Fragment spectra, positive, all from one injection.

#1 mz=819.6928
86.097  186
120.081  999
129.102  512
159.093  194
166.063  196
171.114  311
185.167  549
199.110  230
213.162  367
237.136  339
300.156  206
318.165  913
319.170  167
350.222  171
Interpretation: Fragments with one fitting formula: 120.081 C8H10N+, 86.097 C5H12N+. Retention 4.1 min.

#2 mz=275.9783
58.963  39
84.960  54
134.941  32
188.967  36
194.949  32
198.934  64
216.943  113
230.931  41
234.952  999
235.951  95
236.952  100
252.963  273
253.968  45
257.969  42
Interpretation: Reads as inorganic or metal-containing ion. Retention 3.7 min.

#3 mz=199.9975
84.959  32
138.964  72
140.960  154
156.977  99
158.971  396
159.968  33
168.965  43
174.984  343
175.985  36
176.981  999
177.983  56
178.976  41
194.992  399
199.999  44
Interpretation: Reads as inorganic or metal-containing ion. Retention 3.9 min.

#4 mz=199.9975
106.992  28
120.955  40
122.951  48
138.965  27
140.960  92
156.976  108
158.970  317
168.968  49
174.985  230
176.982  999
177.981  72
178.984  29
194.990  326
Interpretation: Reads as inorganic or metal-containing ion. Retention 4.8 min.

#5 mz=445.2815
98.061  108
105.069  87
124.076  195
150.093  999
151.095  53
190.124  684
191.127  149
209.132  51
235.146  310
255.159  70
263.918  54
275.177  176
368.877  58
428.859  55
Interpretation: Fragments with one fitting formula: 150.093 C9H12NO+. Candidate ion formulas, none certain: C24H37N4O4+ 0.09. Retention 3.4 min.

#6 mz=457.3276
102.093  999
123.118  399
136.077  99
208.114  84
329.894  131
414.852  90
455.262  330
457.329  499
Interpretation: [M+H]+ of C24H44N2O6; a weak lead is bis[1-(2-hydroxyethyl)-2,2,6,6-tetramethylpiperidin-4-yl], CC1(C)CC(OC(=O)C(=O)OC2CC(C)(C)N(CCO)C(C)(C)C2)CC(C)(C)N1CCO or something close to it. Retention 3.2 min.
Candidates for C24H44N2O6 [M+H]+, with the chance of each: bis[1-(2-hydroxyethyl)-2,2,6,6-tetramethylpiperidin-4-yl], CC1(C)CC(OC(=O)C(=O)OC2CC(C)(C)N(CCO)C(C)(C)C2)CC(C)(C)N1CCO (0.42); CC1(C)CC(C(=O)OOC(=O)C2CC(C)(C)N(CCO)C(C)(C)C2)CC(C)(C)N1CCO (0.07); something else (0.51)
Annotated peaks: m/z 457.329 C24H45N2O6+ precursor; m/z 208.114 C15H14N+; m/z 136.077 C8H10NO+; m/z 123.118 C9H15+; m/z 102.093 C5H12NO+

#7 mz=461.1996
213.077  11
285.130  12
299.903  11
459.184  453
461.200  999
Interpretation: Candidate ion formulas, none certain: C25H33O6S+ 0.24. Retention 3.1 min.

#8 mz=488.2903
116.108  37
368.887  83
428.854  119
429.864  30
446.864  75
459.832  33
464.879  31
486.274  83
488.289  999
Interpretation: Ion formula probably C28H39N3NaO3+. A better scan would help confirm this. Retention 5.0 min.

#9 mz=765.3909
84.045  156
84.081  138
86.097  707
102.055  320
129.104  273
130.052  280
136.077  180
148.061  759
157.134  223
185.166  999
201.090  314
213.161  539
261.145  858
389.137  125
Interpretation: Fragments with one fitting formula: 102.055 C4H8NO2+, 86.097 C5H12N+, 84.081 C5H10N+, 84.045 C4H6NO+. Retention 3.3 min.

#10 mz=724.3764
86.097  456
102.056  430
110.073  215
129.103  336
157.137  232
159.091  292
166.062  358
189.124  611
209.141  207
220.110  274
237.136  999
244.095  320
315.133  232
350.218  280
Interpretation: Fragments with one fitting formula: 102.056 C4H8NO2+, 86.097 C5H12N+. Retention 3.7 min.

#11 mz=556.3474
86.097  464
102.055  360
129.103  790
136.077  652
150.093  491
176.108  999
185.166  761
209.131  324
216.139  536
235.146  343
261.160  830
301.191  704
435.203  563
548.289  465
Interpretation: Fragments with one fitting formula: 150.093 C9H12NO+, 136.077 C8H10NO+, 102.055 C4H8NO2+, 86.097 C5H12N+. Retention 3.4 min.

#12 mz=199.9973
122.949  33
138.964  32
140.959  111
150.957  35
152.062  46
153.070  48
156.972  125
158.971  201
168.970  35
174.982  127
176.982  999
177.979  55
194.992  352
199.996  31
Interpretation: Reads as inorganic or metal-containing ion. Retention 5.4 min.

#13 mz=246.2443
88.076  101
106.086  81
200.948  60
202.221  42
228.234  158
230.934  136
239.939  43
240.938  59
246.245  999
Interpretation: Ion formula C14H32NO2+; adduct and structure open. A better scan would help confirm this. Retention 4.5 min.

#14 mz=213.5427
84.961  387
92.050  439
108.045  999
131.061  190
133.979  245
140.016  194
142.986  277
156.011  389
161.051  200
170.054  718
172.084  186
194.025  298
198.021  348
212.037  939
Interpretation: Unassigned. Retention 3.8 min.

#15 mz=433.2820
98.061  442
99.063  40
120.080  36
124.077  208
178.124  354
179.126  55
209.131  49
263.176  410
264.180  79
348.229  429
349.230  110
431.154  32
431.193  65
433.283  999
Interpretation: [M+H]+ of C23H36N4O4; best candidate, uncertain: O=C1CCCN1CCC(CC(CCN1CCCC1=O)N1CCCC1=O)N1CCCC1=O. Retention 3.1 min.
Candidates for C23H36N4O4 [M+H]+, with the chance of each: O=C1CCCN1CCC(CC(CCN1CCCC1=O)N1CCCC1=O)N1CCCC1=O (0.68); something else (0.32)
Annotated peaks: m/z 433.283 C23H37N4O4+ precursor; m/z 348.229 C19H30N3O3+ (loss of C4H7NO); m/z 263.176 C15H23N2O2+; m/z 209.131 C11H17N2O2+; m/z 178.124 C11H16NO+; m/z 124.077 C7H10NO+; m/z 98.061 C5H8NO+

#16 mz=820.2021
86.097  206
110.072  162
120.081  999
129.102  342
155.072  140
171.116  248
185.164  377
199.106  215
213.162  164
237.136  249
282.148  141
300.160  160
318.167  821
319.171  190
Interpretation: Fragments with one fitting formula: 155.072 C8H11O3+, 120.081 C8H10N+, 86.097 C5H12N+. Retention 4.1 min.

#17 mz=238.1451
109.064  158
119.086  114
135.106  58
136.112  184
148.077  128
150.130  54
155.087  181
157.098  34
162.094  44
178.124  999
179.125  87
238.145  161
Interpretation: C13H20NO3+; most likely C13H19NO3 as [M+H]+. No structure assigned. Retention 4.9 min.
Annotated peaks: m/z 238.145 C13H20NO3+ precursor; m/z 178.124 C11H16NO+ (loss of C2H4O2); m/z 155.087 C12H11+ (loss of CH9NO3); m/z 148.077 C9H10NO+ (loss of C4H10O2); m/z 136.112 C9H14N+; m/z 119.086 C9H11+

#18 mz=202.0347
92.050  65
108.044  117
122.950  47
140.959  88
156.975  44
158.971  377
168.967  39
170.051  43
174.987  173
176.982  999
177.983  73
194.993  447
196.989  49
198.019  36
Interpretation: Reads as inorganic or metal-containing ion. Retention 3.8 min.

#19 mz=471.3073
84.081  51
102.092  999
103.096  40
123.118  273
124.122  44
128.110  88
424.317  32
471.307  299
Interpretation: C24H43N2O7+; most likely C24H42N2O7 as [M+H]+. No structure assigned. Retention 4.6 min.
Annotated peaks: m/z 471.307 C24H43N2O7+ precursor; m/z 123.118 C9H15+; m/z 102.092 C5H12NO+; m/z 84.081 C5H10N+

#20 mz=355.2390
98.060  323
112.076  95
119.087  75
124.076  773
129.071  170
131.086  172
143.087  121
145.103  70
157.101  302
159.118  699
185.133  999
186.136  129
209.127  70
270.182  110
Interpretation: Ion formula probably C22H31N2O2+. Retention 5.1 min.
Annotated peaks: m/z 185.133 C14H17+; m/z 159.118 C12H15+; m/z 157.101 C12H13+; m/z 145.103 C11H13+; m/z 143.087 C11H11+; m/z 131.086 C10H11+; m/z 129.071 C10H9+; m/z 124.076 C7H10NO+; m/z 112.076 C6H10NO+; m/z 98.060 C5H8NO+

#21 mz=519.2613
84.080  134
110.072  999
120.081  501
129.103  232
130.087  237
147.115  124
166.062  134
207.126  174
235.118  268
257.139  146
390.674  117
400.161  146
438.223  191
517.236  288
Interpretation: Fragments with one fitting formula: 120.081 C8H10N+, 84.080 C5H10N+. Retention 3.1 min.

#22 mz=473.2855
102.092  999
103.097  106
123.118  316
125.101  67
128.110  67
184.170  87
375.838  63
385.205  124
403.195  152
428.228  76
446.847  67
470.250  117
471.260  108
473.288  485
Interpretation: Fragments with one fitting formula: 123.118 C9H15+. Candidate ion formulas, none certain: C23H41N2O8+ 0.11. Retention 3.8 min.

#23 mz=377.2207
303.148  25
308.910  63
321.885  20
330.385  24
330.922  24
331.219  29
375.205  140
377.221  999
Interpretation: Ion formula probably C24H29N2O2+. A better scan would help confirm this. Retention 5.0 min.

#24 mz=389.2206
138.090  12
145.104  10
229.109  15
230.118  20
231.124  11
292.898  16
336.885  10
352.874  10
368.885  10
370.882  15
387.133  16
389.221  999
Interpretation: Ion formula probably C21H25N8+. A better scan would help confirm this. Retention 5.4 min.

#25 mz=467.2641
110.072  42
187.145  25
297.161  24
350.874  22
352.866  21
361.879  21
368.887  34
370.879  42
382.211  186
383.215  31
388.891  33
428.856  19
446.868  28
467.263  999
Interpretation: Ion formula probably C24H36N4NaO4+. Retention 3.2 min.
Candidates for C24H36N4O4 [M+Na]+, with the chance of each: CCCNC(=O)N(C)CC1Oc2ncc(C3=CCCC3)cc2C(=O)N(C(C)CO)CC1C (0.10); CC(C)NC(=O)N1CCC(CC(=O)O)C(CCN2CC3CC(C2)c2cccc(=O)n2C3)C1 (0.04); CC(C)NC(=O)N(C)CC1Oc2ccc(NC(=O)C3CC3)cc2C(=O)N(C(C)C)CC1C (in silico) (0.03); something else (0.83)
Annotated peaks: m/z 467.263 C24H36N4NaO4+ precursor; m/z 382.211 C20H29N3NaO3+ (loss of C4H7NO); m/z 110.072 C5H8N3+

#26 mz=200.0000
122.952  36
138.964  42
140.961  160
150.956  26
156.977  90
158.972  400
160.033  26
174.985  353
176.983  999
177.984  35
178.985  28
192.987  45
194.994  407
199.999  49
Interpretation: Reads as inorganic or metal-containing ion. Retention 3.2 min.

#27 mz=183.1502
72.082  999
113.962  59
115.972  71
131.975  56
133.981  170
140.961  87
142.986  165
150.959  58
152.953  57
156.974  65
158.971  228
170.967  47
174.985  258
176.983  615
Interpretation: Ion formula probably C10H19N2O+. Much of the strong signal is not assigned to this ion. Retention 3.6 min.

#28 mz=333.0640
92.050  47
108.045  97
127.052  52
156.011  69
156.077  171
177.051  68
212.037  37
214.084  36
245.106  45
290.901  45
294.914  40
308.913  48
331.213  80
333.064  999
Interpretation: C12H14N4NaO4S+; most likely C12H14N4O4S as [M+Na]+. No structure assigned. Likely class: Benzene and substituted derivatives. Retention 3.8 min.
Candidates for C12H14N4O4S [M+Na]+, with the chance of each: Sulfadimethoxine, COc1cc(NS(=O)(=O)c2ccc(N)cc2)nc(OC)n1 (0.30); Sulfadoxine, COc1ncnc(NS(=O)(=O)c2ccc(N)cc2)c1OC (0.11); sulphamoprine, COc1cc(OC)nc(NS(=O)(=O)c2ccc(N)cc2)n1 (0.06); something else (0.53)
Annotated peaks: m/z 333.064 C12H14N4NaO4S+ precursor; m/z 245.106 C12H13N4O2+ (loss of HNaO2S); m/z 212.037 C7H11NNaO3S+; m/z 177.051 C6H8N3NaO2+•; m/z 156.077 C6H10N3O2+; m/z 108.045 C6H6NO+; m/z 92.050 C6H6N+

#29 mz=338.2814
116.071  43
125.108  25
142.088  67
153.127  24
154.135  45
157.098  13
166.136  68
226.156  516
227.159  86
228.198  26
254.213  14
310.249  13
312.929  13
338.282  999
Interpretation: Ion formula probably C19H36N3O2+. Retention 4.9 min.
Annotated peaks: m/z 338.282 C19H36N3O2+ precursor; m/z 228.198 C13H26NO2+; m/z 226.156 C11H20N3O2+; m/z 166.136 C9H16N3+; m/z 154.135 C8H16N3+; m/z 153.127 C10H17O+; m/z 125.108 C7H13N2+; m/z 116.071 C5H10NO2+

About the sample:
Organism: Mus musculus
MS platform: impact
Preparation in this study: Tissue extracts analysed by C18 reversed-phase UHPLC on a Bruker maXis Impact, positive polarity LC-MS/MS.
Sample metadata: material: vagina; method: C18 RP-UHPLC positive maXis Impact; treatment: Trichomonas colonization
Accession: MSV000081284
